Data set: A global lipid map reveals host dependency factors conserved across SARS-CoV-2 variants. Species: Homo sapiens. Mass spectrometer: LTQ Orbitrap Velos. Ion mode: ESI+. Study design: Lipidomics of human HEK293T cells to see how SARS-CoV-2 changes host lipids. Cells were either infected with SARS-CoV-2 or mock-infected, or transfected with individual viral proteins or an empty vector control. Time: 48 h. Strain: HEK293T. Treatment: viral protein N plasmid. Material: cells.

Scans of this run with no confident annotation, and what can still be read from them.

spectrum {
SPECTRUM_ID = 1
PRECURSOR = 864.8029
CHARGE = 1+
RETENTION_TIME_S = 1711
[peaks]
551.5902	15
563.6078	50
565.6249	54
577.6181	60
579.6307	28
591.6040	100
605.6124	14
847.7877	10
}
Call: Best ion formula, uncertain: C54H106NO6+.

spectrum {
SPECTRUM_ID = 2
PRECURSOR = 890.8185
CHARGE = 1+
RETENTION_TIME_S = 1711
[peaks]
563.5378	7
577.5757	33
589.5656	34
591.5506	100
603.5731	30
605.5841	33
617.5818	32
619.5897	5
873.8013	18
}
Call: Best ion formula, uncertain: C56H108NO6+.

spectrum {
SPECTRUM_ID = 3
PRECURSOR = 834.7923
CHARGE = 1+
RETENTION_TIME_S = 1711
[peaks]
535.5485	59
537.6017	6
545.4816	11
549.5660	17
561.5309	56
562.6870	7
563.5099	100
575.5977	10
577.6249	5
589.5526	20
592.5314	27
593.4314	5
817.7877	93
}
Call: Best ion formula, uncertain: C53H104NO5+.

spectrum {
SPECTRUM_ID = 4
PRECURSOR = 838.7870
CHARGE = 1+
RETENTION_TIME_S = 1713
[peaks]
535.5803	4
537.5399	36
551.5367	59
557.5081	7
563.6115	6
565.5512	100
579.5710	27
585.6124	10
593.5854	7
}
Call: Best ion formula, uncertain: C52H104NO6+. This scan alone may not settle the call.

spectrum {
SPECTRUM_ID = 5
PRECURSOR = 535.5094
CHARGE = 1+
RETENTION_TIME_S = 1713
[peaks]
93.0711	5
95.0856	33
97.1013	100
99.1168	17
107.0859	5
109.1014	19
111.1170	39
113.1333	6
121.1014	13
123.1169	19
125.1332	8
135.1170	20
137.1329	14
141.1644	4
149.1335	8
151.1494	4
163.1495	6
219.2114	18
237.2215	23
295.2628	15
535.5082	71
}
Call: Best ion formula, uncertain: C35H67O3+.
Annotated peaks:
  95.0856 C7H11+
  97.1013 C7H13+
  99.1168 C7H15+
  107.0859 C8H11+
  109.1014 C8H13+
  111.1170 C8H15+
  113.1333 C8H17+
  121.1014 C9H13+
  123.1169 C9H15+
  125.1332 C9H17+
  135.1170 C10H15+
  137.1329 C10H17+
  141.1644 C10H21+
  149.1335 C11H17+
  219.2114 C16H27+
  237.2215 C16H29O+
  295.2628 C19H35O2+
  535.5082 C35H67O3+ (precursor)

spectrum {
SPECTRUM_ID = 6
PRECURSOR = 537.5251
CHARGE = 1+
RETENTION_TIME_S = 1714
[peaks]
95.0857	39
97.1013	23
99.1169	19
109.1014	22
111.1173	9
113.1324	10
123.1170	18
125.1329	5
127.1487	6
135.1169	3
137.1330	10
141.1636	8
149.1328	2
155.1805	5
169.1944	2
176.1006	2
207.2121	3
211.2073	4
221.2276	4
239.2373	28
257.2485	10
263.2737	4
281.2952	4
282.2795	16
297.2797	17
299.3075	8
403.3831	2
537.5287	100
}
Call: Candidate ion formulas, none certain: C35H69O3+ 0.83. The first would be C35H68O3 as [M+H]+. If C35H69O3+: peaks explained: 297.2797 C19H37O2+, 263.2737 C19H35+, 257.2485 C16H33O2+, 239.2373 C16H31O+, 221.2276 C16H29+, 169.1944 C12H25+, 155.1805 C11H23+, 149.1328 C11H17+, 141.1636 C10H21+, 137.1330 C10H17+, 135.1169 C10H15+, 127.1487 C9H19+, 125.1329 C9H17+, 123.1170 C9H15+, 113.1324 C8H17+, 111.1173 C8H15+, 109.1014 C8H13+, 99.1169 C7H15+, 97.1013 C7H13+, 95.0857 C7H11+.

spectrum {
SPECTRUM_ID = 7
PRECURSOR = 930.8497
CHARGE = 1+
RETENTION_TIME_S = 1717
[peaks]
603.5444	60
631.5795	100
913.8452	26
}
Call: Best ion formula, uncertain: C59H112NO6+.

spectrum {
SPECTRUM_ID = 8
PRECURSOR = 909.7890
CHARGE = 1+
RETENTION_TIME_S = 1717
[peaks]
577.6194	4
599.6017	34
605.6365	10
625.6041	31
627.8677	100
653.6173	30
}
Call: The ion is C57H106NaO6+. This scan alone may not settle the call.

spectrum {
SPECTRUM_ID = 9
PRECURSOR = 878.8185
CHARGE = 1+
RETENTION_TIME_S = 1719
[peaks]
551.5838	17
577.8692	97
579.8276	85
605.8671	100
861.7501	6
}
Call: Best ion formula, uncertain: C55H108NO6+. Some main peaks are unassigned, so the spectrum may be mixed.

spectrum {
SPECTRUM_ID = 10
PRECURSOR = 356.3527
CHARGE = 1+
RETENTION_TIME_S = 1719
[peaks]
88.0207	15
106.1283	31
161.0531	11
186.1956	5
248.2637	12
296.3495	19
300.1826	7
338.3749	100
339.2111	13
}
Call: The ion is C22H46NO2+. Some main peaks are unassigned, so the spectrum may be mixed.

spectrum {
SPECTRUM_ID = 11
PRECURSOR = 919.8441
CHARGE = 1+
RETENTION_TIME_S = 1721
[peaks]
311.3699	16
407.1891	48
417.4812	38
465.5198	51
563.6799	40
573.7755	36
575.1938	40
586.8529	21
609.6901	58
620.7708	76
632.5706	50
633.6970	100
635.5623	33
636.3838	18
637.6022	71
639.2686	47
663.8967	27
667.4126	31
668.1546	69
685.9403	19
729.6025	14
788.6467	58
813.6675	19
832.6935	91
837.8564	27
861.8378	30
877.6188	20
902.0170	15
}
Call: Best ion formula, uncertain: C57H111N2O6+. Another ion of the same compound would help confirm this.

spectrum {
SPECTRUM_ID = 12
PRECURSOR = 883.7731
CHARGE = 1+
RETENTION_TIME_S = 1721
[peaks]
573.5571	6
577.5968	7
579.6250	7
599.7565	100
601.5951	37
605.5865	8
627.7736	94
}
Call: The ion is C55H104NaO6+. This scan alone may not settle the call.

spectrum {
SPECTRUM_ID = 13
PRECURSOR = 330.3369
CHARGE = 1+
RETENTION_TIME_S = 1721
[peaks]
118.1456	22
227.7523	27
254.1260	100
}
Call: Best ion formula, uncertain: C20H44NO2+. Some main peaks are unassigned, so the spectrum may be mixed.

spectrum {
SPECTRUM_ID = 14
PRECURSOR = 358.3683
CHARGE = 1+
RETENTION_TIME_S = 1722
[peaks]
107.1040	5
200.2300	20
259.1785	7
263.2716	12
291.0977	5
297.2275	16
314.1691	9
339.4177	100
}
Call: Best ion formula, uncertain: C22H48NO2+. Some main peaks are unassigned, so the spectrum may be mixed.

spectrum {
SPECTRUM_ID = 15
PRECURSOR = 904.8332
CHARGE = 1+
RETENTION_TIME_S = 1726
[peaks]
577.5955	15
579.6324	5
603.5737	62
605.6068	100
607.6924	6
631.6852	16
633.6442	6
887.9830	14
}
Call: Best ion formula, uncertain: C57H110NO6+.

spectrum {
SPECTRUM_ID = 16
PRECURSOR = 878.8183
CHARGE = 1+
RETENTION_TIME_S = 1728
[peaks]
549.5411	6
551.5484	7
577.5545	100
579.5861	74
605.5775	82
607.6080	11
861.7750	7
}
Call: Best ion formula, uncertain: C55H108NO6+.

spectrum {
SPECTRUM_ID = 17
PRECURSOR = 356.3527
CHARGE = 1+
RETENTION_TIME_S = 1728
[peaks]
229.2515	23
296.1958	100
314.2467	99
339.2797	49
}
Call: The ion is C22H46NO2+.

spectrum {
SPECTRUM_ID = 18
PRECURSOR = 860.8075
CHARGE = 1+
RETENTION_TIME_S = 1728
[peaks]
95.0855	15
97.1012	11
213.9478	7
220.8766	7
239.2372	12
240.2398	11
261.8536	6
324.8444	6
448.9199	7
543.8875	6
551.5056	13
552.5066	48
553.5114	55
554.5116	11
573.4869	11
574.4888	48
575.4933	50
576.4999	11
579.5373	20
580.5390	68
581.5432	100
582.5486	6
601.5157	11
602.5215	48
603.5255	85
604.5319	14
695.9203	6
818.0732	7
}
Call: Best ion formula, uncertain: C55H106NO5+.

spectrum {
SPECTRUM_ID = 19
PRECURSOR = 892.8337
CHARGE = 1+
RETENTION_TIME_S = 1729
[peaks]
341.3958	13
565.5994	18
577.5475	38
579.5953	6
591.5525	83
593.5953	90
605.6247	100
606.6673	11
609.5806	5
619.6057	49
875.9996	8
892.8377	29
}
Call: Best ion formula, uncertain: C56H110NO6+.
